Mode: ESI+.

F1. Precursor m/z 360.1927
(56.0498, 4);(70.0652, 100) C4H8N+;(72.0808, 10) C4H10N+;(86.0965, 8) C5H12N+;(98.0601, 3);(104.0530, 4);(116.0708, 9) C5H10NO2+;(118.0862, 4) C5H12NO2+;(120.0809, 28) C8H10N+;(167.0814, 4);(213.1236, 28) C10H17N2O3+ (C9H9NO lost);(217.1333, 15) C13H17N2O+ (C6H9NO3 lost);(229.1543, 8) C11H21N2O3+ (C8H5NO lost);(245.1286, 21) C14H17N2O2+ (C5H9NO2 lost);(360.1922, 8) C19H26N3O4+ precursor
[M+H]+ of C19H25N3O4; probably Phe-Pro-Pro, NC(Cc1ccccc1)C(=O)N1CCCC1C(=O)N1CCCC1C(=O)O or a near isomer. Class: Polypeptides. tR 4.0 min.
Structure candidates for C19H25N3O4 [M+H]+, most likely first: Phe-Pro-Pro, NC(Cc1ccccc1)C(=O)N1CCCC1C(=O)N1CCCC1C(=O)O (0.72); something else (0.28)

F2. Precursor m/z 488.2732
(70.0288, 5) C3H4NO+;(70.0652, 17) C4H8N+;(72.0807, 3);(83.0605, 4);(84.0444, 37) C4H6NO+;(84.0807, 4) C5H10N+;(86.0965, 100) C5H12N+;(87.0553, 7) C3H7N2O+;(88.0394, 43) C3H6NO2+;(98.0237, 9) C4H4NO2+;(101.0709, 7) C4H9N2O+;(102.0550, 13) C4H8NO2+;(115.0503, 9) C4H7N2O2+;(129.0660, 12) C5H9N2O2+;(132.1021, 8) C6H14NO2+;(133.0609, 44) C4H9N2O3+;(136.0392, 4) C7H6NO2+;(143.1182, 3);(181.0608, 7) C8H9N2O3+;(199.0716, 4);(201.1234, 6) C9H17N2O3+;(209.0554, 4) C9H9N2O4+;(216.0977, 8) C8H14N3O4+;(226.0828, 9) C9H12N3O4+;(227.0667, 14) C9H11N2O5+;(244.0930, 76) C9H14N3O5+;(245.1864, 15) C12H25N2O3+;(329.1818, 5) C14H25N4O5+ (C7H13NO3 lost);(357.1764, 30) C15H25N4O6+ (C6H13NO2 lost);(470.2593, 5) C21H36N5O7+ (H2O lost);(488.2670, 5) C21H38N5O8+ precursor
[M+H]+ of C21H37N5O8; a weak lead is Asp-Leu-Leu-Gln, CC(C)CC(NC(=O)C(N)CC(=O)O)C(=O)NC(CC(C)C)C(=O)NC(CCC(N)=O)C(=O)O or something close to it. tR 4.1 min.

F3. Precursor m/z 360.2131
(69.0700, 6) C5H9+;(70.0651, 4);(86.0964, 86) C5H12N+;(88.0393, 10) C3H6NO2+;(96.0807, 3);(98.0236, 3);(132.1020, 10) C6H14NO2+;(141.1022, 8) C7H13N2O+;(156.1021, 15) C8H14NO2+;(173.1282, 3);(183.1129, 5) C9H15N2O2+ (C7H15NO4 lost);(201.1235, 100) C9H17N2O3+ (C7H13NO3 lost);(229.1182, 27) C10H17N2O4+ (C6H13NO2 lost)
[M+H]+ of C16H29N3O6; a weak lead is Asp-Leu-Ile, CCC(C)C(NC(=O)C(CC(C)C)NC(=O)C(N)CC(=O)O)C(=O)O or something close to it. Class: Polypeptides. tR 4.1 min.
Structure candidates for C16H29N3O6 [M+H]+, most likely first: Asp-Ile-Ile, CCC(C)C(NC(=O)C(NC(=O)C(N)CC(=O)O)C(C)CC)C(=O)O (0.11); Asp-Leu-Ile, CCC(C)C(NC(=O)C(CC(C)C)NC(=O)C(N)CC(=O)O)C(=O)O (0.08); Asp-Leu-Leu, CC(C)CC(NC(=O)C(CC(C)C)NC(=O)C(N)CC(=O)O)C(=O)O (0.07); Asp-Ile-Leu, CCC(C)C(NC(=O)C(N)CC(=O)O)C(=O)NC(CC(C)C)C(=O)O (0.07); something else (0.67)

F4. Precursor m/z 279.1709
(70.0652, 14) C4H8N+;(86.0965, 76) C5H12N+ (C10H11NO3 lost);(91.0682, 4);(103.0544, 5) C8H7+ (C7H16N2O3 lost);(120.0809, 93) C8H10N+ (C7H13NO3 lost);(149.0235, 100) C8H5O3+ (C7H18N2 lost);(166.0869, 8) C9H12NO2+ (C6H11NO lost);(185.0316, 4);(185.1213, 4);(201.0466, 10);(219.0570, 14);(279.1710, 9) C15H23N2O3+ precursor
[M+H]+ of C15H22N2O3; a weak lead is H-Ile-Phe, CCC(C)C(N)C(=O)NC(Cc1ccccc1)C(=O)O or something close to it. Class: Carboxylic acids and derivatives. tR 4.1 min.
Structure candidates for C15H22N2O3 [M+H]+, most likely first: H-Leu-Phe-OH, CC(C)CC(N)C(=O)NC(Cc1ccccc1)C(=O)O (0.12); H-Phe-Leu-OH, CC(C)CC(NC(=O)C(N)Cc1ccccc1)C(=O)O (0.06); H-Ile-Phe, CCC(C)C(N)C(=O)NC(Cc1ccccc1)C(=O)O (0.05); Phenylalanylisoleucine, CCC(C)C(NC(=O)C(N)Cc1ccccc1)C(=O)O (0.03); something else (0.74)

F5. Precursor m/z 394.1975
(73.0284, 3);(86.0965, 60) C5H12N+;(88.0393, 8) C3H6NO2+;(98.0237, 4) C4H4NO2+;(100.0393, 5) C4H6NO2+;(120.0808, 34) C8H10N+;(138.0917, 4);(141.1026, 8) C7H13N2O+;(156.1020, 14) C8H14NO2+;(166.0863, 18) C9H12NO2+;(183.1132, 7) C9H15N2O2+;(201.1235, 100) C9H17N2O3+ (C10H11NO3 lost);(229.1183, 26) C10H17N2O4+ (C9H11NO2 lost)
[M+H]+ of C19H27N3O6; a weak lead is Asp-Ile-Phe, CCC(C)C(NC(=O)C(N)CC(=O)O)C(=O)NC(Cc1ccccc1)C(=O)O or something close to it. Class: Polypeptides. tR 4.4 min.
Structure candidates for C19H27N3O6 [M+H]+, most likely first: Asp-Ile-Phe, CCC(C)C(NC(=O)C(N)CC(=O)O)C(=O)NC(Cc1ccccc1)C(=O)O (0.52); Asp-Leu-Phe, CC(C)CC(NC(=O)C(N)CC(=O)O)C(=O)NC(Cc1ccccc1)C(=O)O (0.07); something else (0.41)

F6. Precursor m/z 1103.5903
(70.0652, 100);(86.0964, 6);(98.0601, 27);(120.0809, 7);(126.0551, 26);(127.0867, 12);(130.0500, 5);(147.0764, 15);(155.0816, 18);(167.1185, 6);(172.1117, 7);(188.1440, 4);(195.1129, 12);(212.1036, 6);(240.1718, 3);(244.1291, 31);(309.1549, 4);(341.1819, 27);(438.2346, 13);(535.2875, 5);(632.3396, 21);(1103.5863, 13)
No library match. Formula: undetermined. Small ions: 172.1117 C12H14N+, 167.1185 C9H15N2O+, 155.0816 C7H11N2O2+, 147.0764 C5H11N2O3+, 127.0867 C6H11N2O+, 126.0551 C6H8NO2+, 120.0809 C8H10N+, 98.0601 C5H8NO+, 86.0964 C5H12N+, 70.0652 C4H8N+. Possible markers: 70.0652 (proline immonium). tR 4.4 min.

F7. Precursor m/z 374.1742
(55.0545, 9) C4H7+;(56.0497, 3);(70.0652, 44) C4H8N+;(72.0808, 10) C4H10N+;(83.0492, 49) C5H7O+;(84.0443, 11) C4H6NO+;(86.0964, 9) C5H12N+;(91.0616, 4);(98.0964, 8) C6H12N+;(116.0707, 100) C5H10NO2+;(116.1069, 10) C6H14NO+;(120.0810, 36) C8H10N+;(132.1026, 7) C6H14NO2+;(158.1174, 11) C8H16NO2+;(167.0813, 6) C8H11N2O2+;(186.0918, 4) C12H12NO+ (C4H16N2O4S lost);(231.1121, 15) C13H15N2O2+ (C3H13NO3S lost)
Best ion formula, uncertain: C16H28N3O5S+. This scan alone may not settle the call. tR 4.4 min.

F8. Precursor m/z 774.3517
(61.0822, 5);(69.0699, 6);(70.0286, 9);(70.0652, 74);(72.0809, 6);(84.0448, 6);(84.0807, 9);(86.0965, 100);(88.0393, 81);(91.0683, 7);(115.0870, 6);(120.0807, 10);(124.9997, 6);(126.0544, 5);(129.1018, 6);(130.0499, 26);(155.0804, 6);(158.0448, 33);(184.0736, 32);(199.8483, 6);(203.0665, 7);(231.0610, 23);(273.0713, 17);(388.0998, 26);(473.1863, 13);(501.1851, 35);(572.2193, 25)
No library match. Formula: undetermined. Small ions: 130.0499 C5H8NO3+, 120.0807 C8H10N+, 115.0870 C5H11N2O+, 88.0393 C3H6NO2+, 86.0965 C5H12N+, 84.0807 C5H10N+, 84.0448 C4H6NO+, 72.0809 C4H10N+, 70.0652 C4H8N+, 70.0286 C3H4NO+, 69.0699 C5H9+. Possible markers: 70.0652 (proline immonium). tR 4.6 min.

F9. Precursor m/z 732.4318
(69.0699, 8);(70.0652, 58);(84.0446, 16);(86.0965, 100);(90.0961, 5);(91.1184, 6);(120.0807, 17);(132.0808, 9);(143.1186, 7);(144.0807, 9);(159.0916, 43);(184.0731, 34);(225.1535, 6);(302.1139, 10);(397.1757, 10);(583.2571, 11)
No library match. Formula: undetermined. Small ions: 159.0916 C10H11N2+, 144.0807 C10H10N+, 143.1186 C7H15N2O+, 132.0808 C9H10N+, 120.0807 C8H10N+, 86.0965 C5H12N+, 84.0446 C4H6NO+, 70.0652 C4H8N+, 69.0699 C5H9+. Possible markers: 159.0916 (tryptophan immonium), 120.0807 (phenylalanine immonium), 84.0446 (glutamate or glutamine fragment). tR 4.8 min.

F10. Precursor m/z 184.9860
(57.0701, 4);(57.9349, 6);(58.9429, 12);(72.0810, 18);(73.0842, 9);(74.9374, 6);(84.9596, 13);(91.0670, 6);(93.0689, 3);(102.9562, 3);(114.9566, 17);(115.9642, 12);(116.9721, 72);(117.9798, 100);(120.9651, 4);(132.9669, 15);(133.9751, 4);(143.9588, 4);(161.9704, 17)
Likely inorganic or metal-containing ion. tR 5.0 min.

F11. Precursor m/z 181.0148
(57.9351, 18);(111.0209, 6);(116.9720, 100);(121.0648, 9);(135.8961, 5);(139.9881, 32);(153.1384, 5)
Likely inorganic or metal-containing ion. tR 5.0 min.

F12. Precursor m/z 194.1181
(58.0654, 22) C3H8N+ (C8H8O2 lost);(79.9161, 5);(82.9334, 9);(107.0490, 19) C7H7O+ (C4H9NO lost);(135.0441, 97) C8H7O2+ (C3H9N lost);(141.9709, 7);(149.0594, 6) C9H9O2+ (C2H7N lost);(170.9734, 10);(194.1174, 100) C11H16NO2+ precursor
Tentatively (4-carboxyphenyl)methyl-trimethylazanium, C[N+](C)(C)Cc1ccc(C(=O)O)cc1 (C11H16NO2, [M]+). tR 5.0 min.
Structure candidates for C11H16NO2 [M]+, most likely first: (4-carboxyphenyl)methyl-trimethylazanium, C[N+](C)(C)Cc1ccc(C(=O)O)cc1 (0.56); (3-carboxyphenyl)methyl-trimethylazanium, C[N+](C)(C)Cc1cccc(C(=O)O)c1 (0.06); something else (0.38)

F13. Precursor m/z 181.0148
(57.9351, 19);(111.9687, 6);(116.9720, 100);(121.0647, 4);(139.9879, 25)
Likely inorganic or metal-containing ion. tR 5.1 min.

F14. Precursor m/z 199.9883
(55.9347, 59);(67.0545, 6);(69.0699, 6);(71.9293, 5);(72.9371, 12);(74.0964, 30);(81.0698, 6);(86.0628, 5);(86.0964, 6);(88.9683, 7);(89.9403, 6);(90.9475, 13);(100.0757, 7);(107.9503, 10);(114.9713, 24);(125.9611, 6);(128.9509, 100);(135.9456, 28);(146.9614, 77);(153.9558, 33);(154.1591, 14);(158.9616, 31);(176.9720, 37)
Likely inorganic or metal-containing ion. tR 5.1 min.

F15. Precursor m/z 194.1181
(58.0653, 27) C3H8N+ (C8H8O2 lost);(81.0452, 5);(82.9333, 6);(107.0492, 11) C7H7O+ (C4H9NO lost);(120.0788, 6);(135.0442, 100) C8H7O2+ (C3H9N lost);(160.1446, 6);(170.9733, 8);(184.7951, 5);(194.1174, 96) C11H16NO2+ precursor
Tentatively (4-carboxyphenyl)methyl-trimethylazanium, C[N+](C)(C)Cc1ccc(C(=O)O)cc1 (C11H16NO2, [M]+). tR 5.1 min.
Structure candidates for C11H16NO2 [M]+, most likely first: (4-carboxyphenyl)methyl-trimethylazanium, C[N+](C)(C)Cc1ccc(C(=O)O)cc1 (0.56); (3-carboxyphenyl)methyl-trimethylazanium, C[N+](C)(C)Cc1cccc(C(=O)O)c1 (0.06); something else (0.38)

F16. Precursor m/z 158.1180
(55.9347, 12);(56.0498, 42) C3H6N+ (C5H10O2 lost);(63.8942, 5);(69.0700, 22) C5H9+ (C3H7NO2 lost);(70.0652, 12) C4H8N+ (C4H8O2 lost);(86.0965, 43) C5H12N+ (C3H4O2 lost);(102.0551, 19) C4H8NO2+ (C4H8 lost);(104.0884, 5);(112.1122, 100) C7H14N+ (CH2O2 lost);(121.8370, 5);(128.9511, 10);(130.0651, 7);(130.1228, 12) C7H16NO+ (CO lost);(153.9553, 6);(158.1178, 20) C8H16NO2+ precursor
C8H16NO2+; most likely C8H15NO2 as [M+H]+. No structure assigned. tR 5.1 min.
Structure candidates for C8H15NO2 [M+H]+, most likely first: 2-(ethenylamino)-4-methylpentanoic acid, C=CNC(CC(C)C)C(=O)O (0.12); 2-methyl-4-(2-methylpropyl)-1,3-oxazolidin-5-one, CC(C)CC1NC(C)OC1=O (0.04); something else (0.84)

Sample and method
Source: Homo sapiens
MS platform: Q Exactive
Treatment: before Trikafta
Clinical group: cystic fibrosis
Project: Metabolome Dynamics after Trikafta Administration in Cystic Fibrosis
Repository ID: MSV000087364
